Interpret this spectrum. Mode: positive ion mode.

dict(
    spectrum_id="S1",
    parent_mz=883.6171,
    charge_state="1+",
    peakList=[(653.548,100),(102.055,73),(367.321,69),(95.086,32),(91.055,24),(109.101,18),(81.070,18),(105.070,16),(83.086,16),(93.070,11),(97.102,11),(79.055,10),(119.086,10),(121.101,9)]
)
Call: By mass alone: 121.101 C9H13+, 119.086 C9H11+, 109.101 C8H13+, 105.070 C8H9+, 102.055 C4H8NO2+, 97.102 C7H13+, 95.086 C7H11+, 93.070 C7H9+, 91.055 C7H7+, 83.086 C6H11+, 81.070 C6H9+, 79.055 C6H7+. Often a marker: 91.055 (benzyl or tropylium); isomers are possible. Retention 1278 s.

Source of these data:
Sample origin: Homo sapiens
Instrument: Exactive (Thermo Scientific)
Study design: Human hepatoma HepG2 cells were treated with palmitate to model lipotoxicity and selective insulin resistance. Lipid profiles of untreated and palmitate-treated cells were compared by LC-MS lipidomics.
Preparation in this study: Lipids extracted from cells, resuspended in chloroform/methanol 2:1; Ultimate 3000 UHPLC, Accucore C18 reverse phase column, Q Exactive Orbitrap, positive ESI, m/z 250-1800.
Strain: HepG2
Material: hepatoma cells
Extract: chloroform/methanol
Treatment: untreated control
Dataset: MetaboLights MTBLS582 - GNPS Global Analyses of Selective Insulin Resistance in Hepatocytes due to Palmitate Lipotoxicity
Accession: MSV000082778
